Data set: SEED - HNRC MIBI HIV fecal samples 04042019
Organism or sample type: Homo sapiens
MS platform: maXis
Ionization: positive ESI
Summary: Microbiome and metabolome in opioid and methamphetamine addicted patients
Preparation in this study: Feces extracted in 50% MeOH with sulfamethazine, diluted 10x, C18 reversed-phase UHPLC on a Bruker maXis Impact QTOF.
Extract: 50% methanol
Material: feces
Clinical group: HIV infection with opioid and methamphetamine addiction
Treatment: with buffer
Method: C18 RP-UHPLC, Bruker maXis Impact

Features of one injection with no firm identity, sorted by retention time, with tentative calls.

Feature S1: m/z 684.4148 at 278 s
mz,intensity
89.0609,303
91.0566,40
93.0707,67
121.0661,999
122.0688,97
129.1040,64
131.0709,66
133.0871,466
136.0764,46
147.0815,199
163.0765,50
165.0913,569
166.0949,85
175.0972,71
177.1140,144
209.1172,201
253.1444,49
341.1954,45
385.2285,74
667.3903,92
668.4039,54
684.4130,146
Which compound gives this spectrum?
Tentatively OCCOCCOCCOCCOCCOCCOCCOCCOCCOCCOCCOCCOCCOc1ccccc1 (C32H58O14, [M+NH4]+). Likely class: Phenol ethers.
Ranked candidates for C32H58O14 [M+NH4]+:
- 58% OCCOCCOCCOCCOCCOCCOCCOCCOCCOCCOCCOCCOCCOc1ccccc1
- 42% none of these
Assigned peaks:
- 684.4130 C32H62NO14+ precursor
- 667.3903 C32H59O14+ loss of NH3
- 341.1954 C18H29O6+
- 253.1444 C14H21O4+
- 209.1172 C12H17O3+
- 177.1140 C8H17O4+
- 175.0972 C8H15O4+
- 165.0913 C10H13O2+
- 163.0765 C10H11O2+
- 147.0815 C10H11O+
- 131.0709 C6H11O3+
- 121.0661 C8H9O+
- 93.0707 C7H9+
- 89.0609 C4H9O2+

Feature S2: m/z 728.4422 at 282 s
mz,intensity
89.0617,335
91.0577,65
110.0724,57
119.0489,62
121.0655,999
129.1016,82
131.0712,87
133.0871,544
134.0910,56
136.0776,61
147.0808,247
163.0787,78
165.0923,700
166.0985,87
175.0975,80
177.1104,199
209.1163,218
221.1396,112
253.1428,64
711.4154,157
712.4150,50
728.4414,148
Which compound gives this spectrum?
Tentatively OCCOCCOCCOCCOCCOCCOCCOCCOCCOCCOCCOCCOCCOCCOc1ccccc1 (C34H62O15, [M+NH4]+). Likely class: Phenol ethers.
Ranked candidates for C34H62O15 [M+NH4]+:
- 66% OCCOCCOCCOCCOCCOCCOCCOCCOCCOCCOCCOCCOCCOCCOc1ccccc1
- 34% none of these
Assigned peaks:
- 728.4414 C34H66NO15+ precursor
- 712.4150 C33H62NO15+ loss of CH4
- 711.4154 C34H63O15+ loss of NH3
- 221.1396 C10H21O5+
- 175.0975 C8H15O4+
- 165.0923 C10H13O2+
- 147.0808 C10H11O+
- 131.0712 C6H11O3+
- 121.0655 C8H9O+
- 119.0489 C8H7O+

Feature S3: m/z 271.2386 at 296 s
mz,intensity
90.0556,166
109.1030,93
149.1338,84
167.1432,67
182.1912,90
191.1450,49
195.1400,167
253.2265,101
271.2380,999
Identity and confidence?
Tentative composition C15H31N2O2+.

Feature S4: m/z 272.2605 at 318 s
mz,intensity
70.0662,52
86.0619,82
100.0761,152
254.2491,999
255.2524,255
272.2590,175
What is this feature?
C16H34NO2+; most likely C16H33NO2 as [M+H]+. No structure assigned.
Ranked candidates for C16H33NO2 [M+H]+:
- 11% CCCCCCCCCCCCN1CCOC(O)C1 (in silico)
- 89% none of these
Assigned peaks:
- 272.2590 C16H34NO2+ precursor
- 254.2491 C16H32NO+ loss of H2O
- 100.0761 C5H10NO+
- 70.0662 C4H8N+

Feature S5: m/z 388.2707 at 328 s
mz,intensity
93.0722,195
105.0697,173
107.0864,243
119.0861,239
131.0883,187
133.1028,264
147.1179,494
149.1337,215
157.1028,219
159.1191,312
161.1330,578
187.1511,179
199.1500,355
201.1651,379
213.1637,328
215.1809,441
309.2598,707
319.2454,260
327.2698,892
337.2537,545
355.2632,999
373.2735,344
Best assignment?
Small ions: 161.1330 C12H17+, 157.1028 C12H13+, 149.1337 C11H17+, 147.1179 C11H15+, 119.0861 C9H11+, 107.0864 C8H11+.

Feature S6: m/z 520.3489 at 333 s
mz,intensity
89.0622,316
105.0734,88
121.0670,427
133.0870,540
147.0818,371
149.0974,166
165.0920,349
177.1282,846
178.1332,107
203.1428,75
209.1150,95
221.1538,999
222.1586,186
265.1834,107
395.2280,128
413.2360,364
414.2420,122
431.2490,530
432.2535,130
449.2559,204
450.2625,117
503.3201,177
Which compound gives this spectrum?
C26H50NO9+; most likely C26H46O9 as [M+NH4]+. No structure assigned. A better scan would help confirm this.
Ranked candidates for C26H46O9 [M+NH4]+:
- 10% CC(C)(C)c1ccc(OCCOCCOCCOCCOCCOCCOCCOCCO)cc1 (in silico)
- 90% none of these
Assigned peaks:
- 395.2280 C18H35O9+
- 265.1834 C19H23N+•
- 221.1538 C14H21O2+
- 203.1428 C14H19O+
- 177.1282 C12H17O+
- 165.0920 C10H13O2+
- 149.0974 C10H13O+
- 147.0818 C10H11O+

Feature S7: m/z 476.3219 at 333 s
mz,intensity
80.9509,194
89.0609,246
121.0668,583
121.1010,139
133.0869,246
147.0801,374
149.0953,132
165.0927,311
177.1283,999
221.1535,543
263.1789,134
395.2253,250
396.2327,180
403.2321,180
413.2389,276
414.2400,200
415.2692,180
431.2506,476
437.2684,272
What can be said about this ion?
C24H46NO8+; most likely C24H42O8 as [M+NH4]+. No structure assigned.

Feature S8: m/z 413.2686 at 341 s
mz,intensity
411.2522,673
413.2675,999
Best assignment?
Composition C24H38NaO4+; not identified further. A better scan would help confirm this.
